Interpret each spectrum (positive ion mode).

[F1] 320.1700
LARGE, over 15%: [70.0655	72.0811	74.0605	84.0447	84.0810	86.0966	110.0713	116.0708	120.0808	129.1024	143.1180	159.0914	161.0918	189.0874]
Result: Fragments with one fitting formula: 161.0918 C6H13N2O3+, 159.0914 C10H11N2+, 143.1180 C7H15N2O+, 120.0808 C8H10N+, 116.0708 C5H10NO2+, 110.0713 C5H8N3+, 86.0966 C5H12N+, 84.0810 C5H10N+, 84.0447 C4H6NO+, 74.0605 C3H8NO+, 72.0811 C4H10N+, 70.0655 C4H8N+. Often a marker: 159.0914 (tryptophan immonium), 120.0808 (phenylalanine immonium), 110.0713 (histidine immonium); isomers are possible. Formula: undetermined. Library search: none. Elutes at 0.8 min.

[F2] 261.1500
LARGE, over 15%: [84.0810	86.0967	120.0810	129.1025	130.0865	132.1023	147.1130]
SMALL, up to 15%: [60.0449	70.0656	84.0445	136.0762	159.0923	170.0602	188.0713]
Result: Fragments with one fitting formula: 70.0656 C4H8N+, 60.0449 C2H6NO+. Formula: undetermined. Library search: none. Elutes at 1.9 min.

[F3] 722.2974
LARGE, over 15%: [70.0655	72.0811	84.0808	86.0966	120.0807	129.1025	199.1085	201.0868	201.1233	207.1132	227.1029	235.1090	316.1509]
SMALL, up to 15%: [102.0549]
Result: Likely formula C31H43N7O13 ([M+H]+, ion C31H44N7O13+). Class: Polypeptides. Elutes at 2.5 min.
Ranked candidates for C31H43N7O13 [M+H]+: CC(NC(=O)C(CCC(=O)O)NC(=O)C1CCCN1C(=O)C(CC(=O)O)NC(=O)CNC(=O)C(Cc1ccccc1)NC(=O)C(N)CO)C(=O)O (in silico), p=0.17; other, p=0.83
Peak formulas, by exact mass: 235.1090: C12H15N2O3+; 227.1029: C10H15N2O4+; 207.1132: C11H15N2O2+; 201.1233: C9H17N2O3+; 201.0868: C8H13N2O4+; 199.1085: C9H15N2O3+; 120.0807: C8H10N+; 102.0549: C4H8NO2+; 86.0966: C5H12N+; 84.0808: C5H10N+; 72.0811: C4H10N+; 70.0655: C4H8N+

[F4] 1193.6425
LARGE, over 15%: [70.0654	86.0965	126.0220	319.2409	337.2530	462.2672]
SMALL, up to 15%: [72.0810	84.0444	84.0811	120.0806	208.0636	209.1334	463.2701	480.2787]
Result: Fragments with one fitting formula: 120.0806 C8H10N+, 86.0965 C5H12N+, 84.0811 C5H10N+, 84.0444 C4H6NO+, 72.0810 C4H10N+, 70.0654 C4H8N+. Often a marker: 86.0965 (leucine or isoleucine immonium), 70.0654 (proline immonium); isomers are possible. Formula: undetermined. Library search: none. Elutes at 3.9 min.

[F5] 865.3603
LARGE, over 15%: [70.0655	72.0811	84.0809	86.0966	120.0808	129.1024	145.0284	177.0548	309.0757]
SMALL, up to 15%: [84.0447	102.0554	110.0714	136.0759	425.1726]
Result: Fragments with one fitting formula: 136.0759 C8H10NO+, 120.0808 C8H10N+, 110.0714 C5H8N3+, 102.0554 C4H8NO2+, 86.0966 C5H12N+, 84.0809 C5H10N+, 84.0447 C4H6NO+, 72.0811 C4H10N+, 70.0655 C4H8N+. Often a marker: 120.0808 (phenylalanine immonium), 86.0966 (leucine or isoleucine immonium), 84.0809 (lysine or pipecolate immonium); isomers are possible. Formula: undetermined. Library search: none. Elutes at 3.9 min.

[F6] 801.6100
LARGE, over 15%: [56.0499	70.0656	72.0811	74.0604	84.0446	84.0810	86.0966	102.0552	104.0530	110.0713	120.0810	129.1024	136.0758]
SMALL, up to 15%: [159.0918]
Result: Fragments with one fitting formula: 159.0918 C10H11N2+, 136.0758 C8H10NO+, 120.0810 C8H10N+, 110.0713 C5H8N3+, 102.0552 C4H8NO2+, 86.0966 C5H12N+, 84.0810 C5H10N+, 84.0446 C4H6NO+, 74.0604 C3H8NO+, 72.0811 C4H10N+, 70.0656 C4H8N+, 56.0499 C3H6N+. Often a marker: 136.0758 (tyrosine immonium), 120.0810 (phenylalanine immonium), 110.0713 (histidine immonium); isomers are possible. Formula: undetermined. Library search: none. Elutes at 4.0 min.

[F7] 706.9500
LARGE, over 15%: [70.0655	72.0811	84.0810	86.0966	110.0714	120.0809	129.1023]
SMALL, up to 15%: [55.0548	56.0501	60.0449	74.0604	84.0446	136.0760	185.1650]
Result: Fragments with one fitting formula: 136.0760 C8H10NO+, 120.0809 C8H10N+, 110.0714 C5H8N3+, 86.0966 C5H12N+, 84.0810 C5H10N+, 84.0446 C4H6NO+, 74.0604 C3H8NO+, 72.0811 C4H10N+, 70.0655 C4H8N+, 60.0449 C2H6NO+, 56.0501 C3H6N+, 55.0548 C4H7+. Often a marker: 120.0809 (phenylalanine immonium), 110.0714 (histidine immonium), 86.0966 (leucine or isoleucine immonium); isomers are possible. Formula: undetermined. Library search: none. Elutes at 4.5 min.

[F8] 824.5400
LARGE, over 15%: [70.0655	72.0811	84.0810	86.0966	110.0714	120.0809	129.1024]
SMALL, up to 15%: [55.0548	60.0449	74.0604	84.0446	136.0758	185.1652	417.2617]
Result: Fragments with one fitting formula: 136.0758 C8H10NO+, 120.0809 C8H10N+, 110.0714 C5H8N3+, 86.0966 C5H12N+, 84.0810 C5H10N+, 84.0446 C4H6NO+, 74.0604 C3H8NO+, 72.0811 C4H10N+, 70.0655 C4H8N+, 60.0449 C2H6NO+, 55.0548 C4H7+. Often a marker: 120.0809 (phenylalanine immonium), 110.0714 (histidine immonium), 86.0966 (leucine or isoleucine immonium); isomers are possible. Formula: undetermined. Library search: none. Elutes at 4.6 min.

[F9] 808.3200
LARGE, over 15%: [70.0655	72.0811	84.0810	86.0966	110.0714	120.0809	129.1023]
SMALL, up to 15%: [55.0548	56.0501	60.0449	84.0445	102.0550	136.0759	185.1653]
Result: Fragments with one fitting formula: 136.0759 C8H10NO+, 120.0809 C8H10N+, 110.0714 C5H8N3+, 102.0550 C4H8NO2+, 86.0966 C5H12N+, 84.0810 C5H10N+, 84.0445 C4H6NO+, 72.0811 C4H10N+, 70.0655 C4H8N+, 60.0449 C2H6NO+, 56.0501 C3H6N+, 55.0548 C4H7+. Often a marker: 120.0809 (phenylalanine immonium), 110.0714 (histidine immonium), 86.0966 (leucine or isoleucine immonium); isomers are possible. Formula: undetermined. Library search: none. Elutes at 4.6 min.

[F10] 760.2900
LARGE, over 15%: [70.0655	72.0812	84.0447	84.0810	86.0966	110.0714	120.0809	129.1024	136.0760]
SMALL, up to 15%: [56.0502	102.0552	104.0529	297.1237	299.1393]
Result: Fragments with one fitting formula: 136.0760 C8H10NO+, 120.0809 C8H10N+, 110.0714 C5H8N3+, 102.0552 C4H8NO2+, 86.0966 C5H12N+, 84.0810 C5H10N+, 84.0447 C4H6NO+, 72.0812 C4H10N+, 70.0655 C4H8N+, 56.0502 C3H6N+. Often a marker: 136.0760 (tyrosine immonium), 120.0809 (phenylalanine immonium), 110.0714 (histidine immonium); isomers are possible. Formula: undetermined. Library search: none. Elutes at 4.7 min.

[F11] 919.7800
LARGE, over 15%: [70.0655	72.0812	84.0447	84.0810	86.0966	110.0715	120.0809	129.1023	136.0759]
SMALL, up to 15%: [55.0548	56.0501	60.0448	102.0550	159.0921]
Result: Fragments with one fitting formula: 159.0921 C10H11N2+, 136.0759 C8H10NO+, 120.0809 C8H10N+, 110.0715 C5H8N3+, 102.0550 C4H8NO2+, 86.0966 C5H12N+, 84.0810 C5H10N+, 84.0447 C4H6NO+, 72.0812 C4H10N+, 70.0655 C4H8N+, 60.0448 C2H6NO+, 56.0501 C3H6N+, 55.0548 C4H7+. Often a marker: 136.0759 (tyrosine immonium), 120.0809 (phenylalanine immonium), 110.0715 (histidine immonium); isomers are possible. Formula: undetermined. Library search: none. Elutes at 4.8 min.

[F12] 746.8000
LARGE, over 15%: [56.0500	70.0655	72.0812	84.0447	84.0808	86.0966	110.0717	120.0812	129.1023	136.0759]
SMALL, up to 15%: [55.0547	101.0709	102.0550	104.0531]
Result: Fragments with one fitting formula: 136.0759 C8H10NO+, 120.0812 C8H10N+, 102.0550 C4H8NO2+, 101.0709 C4H9N2O+, 86.0966 C5H12N+, 84.0808 C5H10N+, 84.0447 C4H6NO+, 72.0812 C4H10N+, 70.0655 C4H8N+, 56.0500 C3H6N+, 55.0547 C4H7+. Often a marker: 136.0759 (tyrosine immonium), 120.0812 (phenylalanine immonium), 86.0966 (leucine or isoleucine immonium); isomers are possible. Formula: undetermined. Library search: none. Elutes at 5.0 min.

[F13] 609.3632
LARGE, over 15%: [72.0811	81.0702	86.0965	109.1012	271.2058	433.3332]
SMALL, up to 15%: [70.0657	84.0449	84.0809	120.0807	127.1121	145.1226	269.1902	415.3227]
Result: Neutral losses: C6H8O6 to 433.3332. Fragments with one fitting formula: 145.1226 C8H17O2+, 127.1121 C8H15O+, 120.0807 C8H10N+, 109.1012 C8H13+, 86.0965 C5H12N+, 84.0809 C5H10N+, 84.0449 C4H6NO+, 81.0702 C6H9+, 72.0811 C4H10N+, 70.0657 C4H8N+. Often a marker: 86.0965 (leucine or isoleucine immonium); isomers are possible. Formula: undetermined. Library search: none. Elutes at 5.0 min.

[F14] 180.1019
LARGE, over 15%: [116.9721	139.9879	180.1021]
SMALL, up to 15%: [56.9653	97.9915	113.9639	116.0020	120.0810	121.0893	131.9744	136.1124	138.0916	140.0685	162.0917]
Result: Composition C10H14NO2+; not identified further. This scan alone may not settle the call. Elutes at 5.1 min.

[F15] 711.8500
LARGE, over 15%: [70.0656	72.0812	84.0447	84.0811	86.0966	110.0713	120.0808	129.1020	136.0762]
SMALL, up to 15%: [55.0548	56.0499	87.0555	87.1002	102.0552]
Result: Ranked ion formulas (unconfirmed): C15H16BrKNO20S2+ 0.60. Top candidate: [M+K]+ of C15H16BrNO20S2. Under C15H16BrKNO20S2+: assigned ions: 136.0762 C8H10NO+, 120.0808 C8H10N+, 102.0552 C4H8NO2+, 86.0966 C5H12N+, 84.0811 C5H10N+, 84.0447 C4H6NO+, 72.0812 C4H10N+, 70.0656 C4H8N+, 56.0499 C3H6N+, 55.0548 C4H7+. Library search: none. Elutes at 5.2 min.

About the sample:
Organism: Mus musculus
Acquired on: Q Exactive
Sample metadata: method: reverse phase C18, positive ESI, Q Exactive; extract: methanol-water (1:1); material: duodenum
Study: ABX 3D Mouse Plates 1-16
Keywords: 3DMouse
Accession: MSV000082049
